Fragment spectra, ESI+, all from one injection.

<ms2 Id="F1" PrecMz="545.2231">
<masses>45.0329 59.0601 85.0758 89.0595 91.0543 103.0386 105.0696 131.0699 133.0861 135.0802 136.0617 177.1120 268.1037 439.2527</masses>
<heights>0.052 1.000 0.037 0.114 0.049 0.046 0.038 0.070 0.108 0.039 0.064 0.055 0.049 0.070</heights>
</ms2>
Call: Fragments with one fitting formula: 136.0617 C5H6N5+, 131.0699 C6H11O3+, 89.0595 C4H9O2+, 59.0601 C2H7N2+. Elutes at 6.9 min.

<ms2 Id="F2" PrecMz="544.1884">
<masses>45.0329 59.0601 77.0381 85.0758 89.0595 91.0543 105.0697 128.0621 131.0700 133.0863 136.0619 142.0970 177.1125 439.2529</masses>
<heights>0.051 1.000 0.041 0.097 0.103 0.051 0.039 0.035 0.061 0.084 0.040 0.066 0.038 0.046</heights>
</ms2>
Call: Fragments with one fitting formula: 131.0700 C6H11O3+, 91.0543 C7H7+, 89.0595 C4H9O2+, 85.0758 C4H9N2+, 59.0601 C2H7N2+. Elutes at 6.9 min.

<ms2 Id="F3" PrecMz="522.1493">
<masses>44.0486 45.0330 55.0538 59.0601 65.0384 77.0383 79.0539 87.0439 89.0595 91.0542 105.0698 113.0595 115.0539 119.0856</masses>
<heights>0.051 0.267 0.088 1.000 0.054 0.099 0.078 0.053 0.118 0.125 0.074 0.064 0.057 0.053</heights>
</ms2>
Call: Fragments with one fitting formula: 119.0856 C9H11+, 115.0539 C9H7+, 113.0595 C6H9O2+, 105.0698 C8H9+, 91.0542 C7H7+, 89.0595 C4H9O2+, 87.0439 C4H7O2+, 79.0539 C6H7+, 77.0383 C6H5+, 65.0384 C5H5+, 59.0601 C2H7N2+, 55.0538 C4H7+. Tentative formulas, best first: C26H29BrN5O2+ (84% of fragment height). Elutes at 6.9 min.

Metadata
Species named by the depositors: Water
Sample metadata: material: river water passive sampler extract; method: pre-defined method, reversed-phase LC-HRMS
